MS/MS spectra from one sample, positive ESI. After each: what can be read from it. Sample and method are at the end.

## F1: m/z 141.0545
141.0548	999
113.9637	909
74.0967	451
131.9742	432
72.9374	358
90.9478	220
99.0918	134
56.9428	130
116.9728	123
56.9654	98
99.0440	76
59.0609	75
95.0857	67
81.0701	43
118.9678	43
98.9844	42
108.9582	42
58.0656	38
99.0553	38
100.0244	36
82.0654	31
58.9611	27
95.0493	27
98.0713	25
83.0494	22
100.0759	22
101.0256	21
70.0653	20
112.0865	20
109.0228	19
Ion formula probably C7H9O3+. The call may need more than this one scan. Much of the strong signal is not assigned to this ion. It comes off at 3.2 min.

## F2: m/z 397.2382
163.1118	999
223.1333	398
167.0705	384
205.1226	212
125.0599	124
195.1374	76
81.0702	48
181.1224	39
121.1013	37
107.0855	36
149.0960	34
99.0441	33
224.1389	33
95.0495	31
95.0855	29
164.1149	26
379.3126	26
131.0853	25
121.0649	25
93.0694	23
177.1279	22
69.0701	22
Ion formula probably C25H33O4+. Another ion of the same compound would help confirm this. It comes off at 3.3 min.
Peak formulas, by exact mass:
81.0702 C6H9+
125.0599 C7H9O2+
163.1118 C11H15O+
167.0705 C9H11O3+
195.1374 C12H19O2+
205.1226 C13H17O2+
223.1333 C13H19O3+

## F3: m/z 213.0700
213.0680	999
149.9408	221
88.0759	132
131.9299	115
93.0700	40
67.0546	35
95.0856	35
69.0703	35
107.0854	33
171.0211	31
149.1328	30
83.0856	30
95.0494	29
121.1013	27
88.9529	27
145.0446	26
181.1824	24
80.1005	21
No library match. No confident formula. Low-mass fragments fit 121.1013 C9H13+, 107.0854 C8H11+, 95.0856 C7H11+, 95.0494 C6H7O+, 93.0700 C7H9+, 88.0759 C4H10NO+, 83.0856 C6H11+, 69.0703 C5H9+, 67.0546 C5H7+. It comes off at 3.2 min.

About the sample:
Source given for the study: environmental samples
Instrument: Q Exactive
Preparation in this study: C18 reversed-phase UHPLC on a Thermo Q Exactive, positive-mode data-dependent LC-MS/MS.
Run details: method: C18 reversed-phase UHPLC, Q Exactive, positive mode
Dataset: EMP 500 Metabolomics
